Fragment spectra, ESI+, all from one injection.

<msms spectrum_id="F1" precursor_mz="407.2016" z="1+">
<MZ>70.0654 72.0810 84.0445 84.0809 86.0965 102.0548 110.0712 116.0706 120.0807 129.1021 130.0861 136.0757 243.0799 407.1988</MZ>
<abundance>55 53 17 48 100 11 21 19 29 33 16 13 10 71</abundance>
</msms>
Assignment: Low-mass fragments fit 116.0706 C5H10NO2+, 102.0548 C4H8NO2+, 86.0965 C5H12N+, 84.0809 C5H10N+, 84.0445 C4H6NO+, 72.0810 C4H10N+, 70.0654 C4H8N+. RT 125 s.

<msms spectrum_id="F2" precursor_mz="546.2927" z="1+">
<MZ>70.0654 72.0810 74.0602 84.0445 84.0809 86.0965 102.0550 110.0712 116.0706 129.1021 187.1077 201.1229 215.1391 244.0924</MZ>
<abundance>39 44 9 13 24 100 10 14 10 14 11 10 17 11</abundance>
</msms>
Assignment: Low-mass fragments fit 116.0706 C5H10NO2+, 102.0550 C4H8NO2+, 86.0965 C5H12N+, 84.0809 C5H10N+, 84.0445 C4H6NO+, 74.0602 C3H8NO+, 72.0810 C4H10N+, 70.0654 C4H8N+. RT 125 s.

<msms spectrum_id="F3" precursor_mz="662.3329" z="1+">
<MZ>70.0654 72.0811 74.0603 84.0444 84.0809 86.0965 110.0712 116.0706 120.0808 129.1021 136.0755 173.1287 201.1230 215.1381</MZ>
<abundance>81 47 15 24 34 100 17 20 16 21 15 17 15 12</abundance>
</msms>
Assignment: Best ion formula, uncertain: C27H48N7O12+. This ion alone may not settle the call. Estimated probability 0.59. RT 125 s.
Annotated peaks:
- 70.0654: C4H8N+
- 72.0811: C4H10N+
- 74.0603: C3H8NO+
- 84.0444: C4H6NO+
- 84.0809: C5H10N+
- 86.0965: C5H12N+
- 110.0712: C5H8N3+
- 116.0706: C5H10NO2+
- 136.0755: C8H10NO+
- 173.1287: C8H17N2O2+
- 201.1230: C9H17N2O3+
- 215.1381: C10H19N2O3+

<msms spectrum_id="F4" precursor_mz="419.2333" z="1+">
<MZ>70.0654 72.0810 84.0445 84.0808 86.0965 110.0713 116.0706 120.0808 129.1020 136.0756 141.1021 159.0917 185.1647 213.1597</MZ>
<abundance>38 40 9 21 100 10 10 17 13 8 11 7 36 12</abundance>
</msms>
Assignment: Ranked ion formulas (unconfirmed): C26H31N2O3+ (score 0.10, explains 89%). Low-mass fragments fit 116.0706 C5H10NO2+, 86.0965 C5H12N+, 84.0808 C5H10N+, 84.0445 C4H6NO+, 72.0810 C4H10N+, 70.0654 C4H8N+. RT 126 s.

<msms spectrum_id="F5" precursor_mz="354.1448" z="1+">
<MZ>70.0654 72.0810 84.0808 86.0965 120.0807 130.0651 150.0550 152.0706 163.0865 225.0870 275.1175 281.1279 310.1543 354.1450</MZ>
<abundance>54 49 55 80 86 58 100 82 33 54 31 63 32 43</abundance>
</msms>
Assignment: Ion C19H20N3O4+, likely [M+H]+ of C19H19N3O4; structure open. This scan alone may not settle the call. Estimated probability 0.79. RT 126 s.
Annotated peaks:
- 70.0654: C4H8N+
- 72.0810: C4H10N+
- 84.0808: C5H10N+
- 86.0965: C5H12N+
- 130.0651: C9H8N+
- 150.0550: C8H8NO2+
- 152.0706: C8H10NO2+
- 163.0865: C9H11N2O+ (loss of C10H9NO3)
- 225.0870: C10H13N2O4+ (loss of C9H7N)
- 275.1175: C18H15N2O+ (loss of CH5NO3)
- 281.1279: C17H17N2O2+ (loss of C2H3NO2)
- 310.1543: C18H20N3O2+ (loss of CO2)
- 354.1450: C19H20N3O4+ precursor
Structure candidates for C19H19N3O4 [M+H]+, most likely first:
- Cc1ncc(CO)c(C2NC(C(=O)O)Cc3c2[nH]c2ccccc32)c1O, p=0.33
- Cc1ncc(CO)c(C=NC(Cc2c[nH]c3ccccc23)C(=O)O)c1O, p=0.07
- something else, p=0.60

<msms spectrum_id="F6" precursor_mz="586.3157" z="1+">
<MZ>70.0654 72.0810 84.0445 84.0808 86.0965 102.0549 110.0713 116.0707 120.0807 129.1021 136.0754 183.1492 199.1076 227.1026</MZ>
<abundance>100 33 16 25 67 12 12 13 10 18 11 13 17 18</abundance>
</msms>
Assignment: Low-mass fragments fit 116.0707 C5H10NO2+, 102.0549 C4H8NO2+, 86.0965 C5H12N+, 84.0808 C5H10N+, 84.0445 C4H6NO+, 72.0810 C4H10N+, 70.0654 C4H8N+. RT 126 s.

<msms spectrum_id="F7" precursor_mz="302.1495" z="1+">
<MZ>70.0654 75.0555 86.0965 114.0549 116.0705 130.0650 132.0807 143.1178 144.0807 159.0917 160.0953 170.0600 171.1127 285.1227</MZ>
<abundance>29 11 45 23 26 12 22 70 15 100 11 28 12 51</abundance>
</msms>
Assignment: Likely trp-pro, NC(Cc1c[nH]c2ccccc12)C(=O)N1CCCC1C(=O)O or a close isomer (C16H19N3O3, [M+H]+). Class: Carboxylic acids and derivatives. Estimated probability 0.80. RT 126 s.
Annotated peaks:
- 70.0654: C4H8N+
- 75.0555: C2H7N2O+
- 86.0965: C5H12N+
- 114.0549: C5H8NO2+ (loss of C11H12N2O)
- 116.0705: C5H10NO2+ (loss of C11H10N2O)
- 130.0650: C9H8N+ (loss of C7H12N2O3)
- 132.0807: C9H10N+ (loss of C7H10N2O3)
- 143.1178: C7H15N2O+ (loss of C9H5NO2)
- 144.0807: C10H10N+ (loss of C6H10N2O3)
- 159.0917: C10H11N2+ (loss of C6H9NO3)
- 170.0600: C11H8NO+ (loss of C5H12N2O2)
- 171.1127: C8H15N2O2+ (loss of C8H5NO)
- 285.1227: C16H17N2O3+ (loss of NH3)
Structure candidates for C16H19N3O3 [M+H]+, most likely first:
- trp-pro, NC(Cc1c[nH]c2ccccc12)C(=O)N1CCCC1C(=O)O, p=0.80
- something else, p=0.20

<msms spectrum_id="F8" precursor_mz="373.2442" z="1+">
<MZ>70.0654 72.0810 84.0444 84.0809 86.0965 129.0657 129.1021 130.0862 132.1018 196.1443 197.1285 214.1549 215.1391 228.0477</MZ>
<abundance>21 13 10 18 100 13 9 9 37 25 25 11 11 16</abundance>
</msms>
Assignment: [M+H]+ of C17H32N4O5; a weak lead is Gln-Leu-Ile, CCC(C)C(NC(=O)C(CC(C)C)NC(=O)C(N)CCC(N)=O)C(=O)O or something close to it. Estimated probability 0.52. RT 127 s.
Annotated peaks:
- 70.0654: C4H8N+
- 72.0810: C4H10N+
- 84.0444: C4H6NO+
- 84.0809: C5H10N+
- 86.0965: C5H12N+
- 129.0657: C5H9N2O2+
- 132.1018: C6H14NO2+
- 196.1443: C10H18N3O+ (loss of C7H15NO4)
- 197.1285: C10H17N2O2+ (loss of C7H16N2O3)
- 214.1549: C10H20N3O2+ (loss of C7H13NO3)
- 215.1391: C10H19N2O3+ (loss of C7H14N2O2)
Structure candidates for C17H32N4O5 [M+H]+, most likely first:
- Gln-Ile-Leu, CCC(C)C(NC(=O)C(N)CCC(N)=O)C(=O)NC(CC(C)C)C(=O)O, p=0.08
- Gln-Leu-Ile, CCC(C)C(NC(=O)C(CC(C)C)NC(=O)C(N)CCC(N)=O)C(=O)O, p=0.05
- Gln-Leu-Leu, CC(C)CC(NC(=O)C(CC(C)C)NC(=O)C(N)CCC(N)=O)C(=O)O, p=0.05
- something else, p=0.82

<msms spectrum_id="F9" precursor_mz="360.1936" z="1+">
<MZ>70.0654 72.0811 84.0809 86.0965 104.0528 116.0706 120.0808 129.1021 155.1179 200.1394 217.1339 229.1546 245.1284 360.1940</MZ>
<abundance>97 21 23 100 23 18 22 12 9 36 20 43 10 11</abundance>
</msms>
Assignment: Ion C16H30N3O4S+, likely [M+H]+ of C16H29N3O4S; structure open. This scan alone may not settle the call. Estimated probability 0.83. RT 127 s.
Annotated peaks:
- 70.0654: C4H8N+
- 72.0811: C4H10N+
- 84.0809: C5H10N+
- 86.0965: C5H12N+
- 104.0528: C4H10NS+
- 116.0706: C5H10NO2+
- 155.1179: C8H15N2O+
- 200.1394: C9H18N3O2+ (loss of C7H12O2S)
- 217.1339: C13H17N2O+ (loss of C3H13NO3S)
- 229.1546: C11H21N2O3+ (loss of C5H9NOS)
- 245.1284: C14H17N2O2+ (loss of C2H13NO2S)
- 360.1940: C16H30N3O4S+ precursor
Structure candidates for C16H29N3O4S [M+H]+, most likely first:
- Met-Pro-Leu, CSCCC(N)C(=O)N1CCCC1C(=O)NC(CC(C)C)C(=O)O, p=0.16
- Met-Pro-Ile, CCC(C)C(NC(=O)C1CCCN1C(=O)C(N)CCSC)C(=O)O, p=0.13
- something else, p=0.71

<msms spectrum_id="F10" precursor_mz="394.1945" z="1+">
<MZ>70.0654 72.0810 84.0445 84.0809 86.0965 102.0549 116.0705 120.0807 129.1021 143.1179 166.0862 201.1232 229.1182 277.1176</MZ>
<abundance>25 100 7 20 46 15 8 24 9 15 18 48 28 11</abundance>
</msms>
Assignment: [M+H]+ of C19H27N3O6; a weak lead is Val-Glu-Phe, CC(C)C(N)C(=O)NC(CCC(=O)O)C(=O)NC(Cc1ccccc1)C(=O)O or something close to it. Class: Carboxylic acids and derivatives. Estimated probability 0.69. RT 127 s.
Annotated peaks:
- 70.0654: C4H8N+
- 72.0810: C4H10N+
- 84.0445: C4H6NO+
- 84.0809: C5H10N+
- 86.0965: C5H12N+
- 102.0549: C4H8NO2+
- 116.0705: C5H10NO2+
- 143.1179: C7H15N2O+
- 166.0862: C9H12NO2+
- 201.1232: C9H17N2O3+ (loss of C10H11NO3)
- 229.1182: C10H17N2O4+ (loss of C9H11NO2)
- 277.1176: C14H17N2O4+ (loss of C5H11NO2)
Structure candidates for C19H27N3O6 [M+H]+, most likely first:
- Val-Glu-Phe, CC(C)C(N)C(=O)NC(CCC(=O)O)C(=O)NC(Cc1ccccc1)C(=O)O, p=0.69
- something else, p=0.31

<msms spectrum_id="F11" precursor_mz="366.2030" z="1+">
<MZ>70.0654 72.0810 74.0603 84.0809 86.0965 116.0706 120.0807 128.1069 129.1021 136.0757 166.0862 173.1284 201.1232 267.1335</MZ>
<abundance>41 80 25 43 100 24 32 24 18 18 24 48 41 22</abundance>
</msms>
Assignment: [M+H]+ of C18H27N3O5; a weak lead is Ser-Ile-Phe, CCC(C)C(NC(=O)C(N)CO)C(=O)NC(Cc1ccccc1)C(=O)O or something close to it. Class: Polypeptides. Estimated probability 0.51. RT 127 s.
Annotated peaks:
- 70.0654: C4H8N+
- 72.0810: C4H10N+
- 74.0603: C3H8NO+
- 84.0809: C5H10N+
- 86.0965: C5H12N+
- 116.0706: C5H10NO2+
- 128.1069: C7H14NO+
- 136.0757: C8H10NO+
- 166.0862: C9H12NO2+
- 173.1284: C8H17N2O2+ (loss of C10H11NO3)
- 201.1232: C9H17N2O3+ (loss of C9H11NO2)
- 267.1335: C13H19N2O4+ (loss of C5H9NO)

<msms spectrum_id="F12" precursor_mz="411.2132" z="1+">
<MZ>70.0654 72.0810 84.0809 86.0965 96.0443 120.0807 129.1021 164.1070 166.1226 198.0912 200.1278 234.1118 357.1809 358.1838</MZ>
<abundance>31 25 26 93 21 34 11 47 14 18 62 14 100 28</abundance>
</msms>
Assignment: Ion C20H31N2O7+, likely [M+H]+ of C20H30N2O7; structure open. This scan alone may not settle the call. Estimated probability 0.73. RT 128 s.
Annotated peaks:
- 70.0654: C4H8N+
- 72.0810: C4H10N+
- 84.0809: C5H10N+
- 86.0965: C5H12N+
- 96.0443: C5H6NO+
- 164.1070: C10H14NO+
- 166.1226: C10H16NO+
- 198.0912: C13H12NO+
- 200.1278: C10H18NO3+
- 234.1118: C13H16NO3+ (loss of C7H15NO4)
- 357.1809: C20H25N2O4+ (loss of 3 H2O)

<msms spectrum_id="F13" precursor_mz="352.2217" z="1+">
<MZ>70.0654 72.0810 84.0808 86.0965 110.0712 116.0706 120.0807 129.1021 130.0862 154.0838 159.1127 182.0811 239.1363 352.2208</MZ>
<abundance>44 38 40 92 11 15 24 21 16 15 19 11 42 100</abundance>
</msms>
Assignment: Ion C16H31N3NaO4+, likely [M+Na]+ of C16H31N3O4; structure open. Estimated probability 0.74. RT 128 s.
Annotated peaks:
- 70.0654: C4H8N+
- 72.0810: C4H10N+
- 84.0808: C5H10N+
- 86.0965: C5H12N+
- 110.0712: C5H8N3+
- 116.0706: C5H10NO2+
- 154.0838: C6H13NNaO2+ (loss of C10H18N2O2)
- 159.1127: C7H15N2O2+ (loss of C9H16NNaO2)
- 182.0811: C9H12NO3+ (loss of C7H19N2NaO)
- 239.1363: C10H20N2NaO3+ (loss of C6H11NO)
- 352.2208: C16H31N3NaO4+ precursor
Structure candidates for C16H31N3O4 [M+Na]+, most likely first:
- Val-Val-Ile, CCC(C)C(NC(=O)C(NC(=O)C(N)C(C)C)C(C)C)C(=O)O, p=0.10
- Val-Val-Leu, CC(C)CC(NC(=O)C(NC(=O)C(N)C(C)C)C(C)C)C(=O)O, p=0.03
- something else, p=0.87

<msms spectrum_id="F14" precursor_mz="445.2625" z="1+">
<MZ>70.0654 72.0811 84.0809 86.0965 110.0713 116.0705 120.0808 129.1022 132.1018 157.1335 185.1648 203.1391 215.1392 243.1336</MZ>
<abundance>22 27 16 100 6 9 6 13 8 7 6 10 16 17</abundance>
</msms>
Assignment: Ion C20H37N4O7+, likely [M+H]+ of C20H36N4O7; structure open. This scan alone may not settle the call. Estimated probability 0.85. RT 128 s.
Annotated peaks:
- 70.0654: C4H8N+
- 72.0811: C4H10N+
- 84.0809: C5H10N+
- 86.0965: C5H12N+
- 110.0713: C5H8N3+
- 116.0705: C5H10NO2+
- 132.1018: C6H14NO2+
- 157.1335: C8H17N2O+
- 185.1648: C10H21N2O+
- 203.1391: C9H19N2O3+
- 215.1392: C10H19N2O3+
- 243.1336: C11H19N2O4+

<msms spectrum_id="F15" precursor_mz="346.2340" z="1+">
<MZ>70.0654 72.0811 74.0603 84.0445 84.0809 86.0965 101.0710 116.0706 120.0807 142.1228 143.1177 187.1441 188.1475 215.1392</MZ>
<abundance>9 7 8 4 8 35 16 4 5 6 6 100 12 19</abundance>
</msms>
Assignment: [M+H]+ of C16H31N3O5; a weak lead is Thr-Leu-Ile, CCC(C)C(NC(=O)C(CC(C)C)NC(=O)C(N)C(C)O)C(=O)O or something close to it. Class: Polypeptides. Estimated probability 0.52. RT 129 s.
Annotated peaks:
- 70.0654: C4H8N+
- 72.0811: C4H10N+
- 74.0603: C3H8NO+
- 84.0809: C5H10N+
- 86.0965: C5H12N+
- 101.0710: C4H9N2O+
- 142.1228: C8H16NO+
- 143.1177: C7H15N2O+
- 187.1441: C9H19N2O2+ (loss of C7H13NO3)
- 215.1392: C10H19N2O3+ (loss of C6H13NO2)
Structure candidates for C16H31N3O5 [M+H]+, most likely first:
- Thr-Ile-Ile, CCC(C)C(NC(=O)C(NC(=O)C(N)C(C)O)C(C)CC)C(=O)O, p=0.13
- Thr-Ile-Leu, CCC(C)C(NC(=O)C(N)C(C)O)C(=O)NC(CC(C)C)C(=O)O, p=0.07
- Thr-Leu-Ile, CCC(C)C(NC(=O)C(CC(C)C)NC(=O)C(N)C(C)O)C(=O)O, p=0.05
- something else, p=0.75

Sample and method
Species: Mus musculus
MS platform: Q Exactive
Preparation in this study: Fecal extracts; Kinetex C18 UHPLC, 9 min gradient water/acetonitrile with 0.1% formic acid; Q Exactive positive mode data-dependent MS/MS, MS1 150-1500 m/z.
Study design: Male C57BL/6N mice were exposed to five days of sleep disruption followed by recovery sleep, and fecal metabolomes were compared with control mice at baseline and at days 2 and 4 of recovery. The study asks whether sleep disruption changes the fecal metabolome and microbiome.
Method: C18 UHPLC, Q Exactive, positive mode
Material: feces
Strain: C57BL/6N
Dataset: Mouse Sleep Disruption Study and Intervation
Keywords: Sleep Disruption
Repository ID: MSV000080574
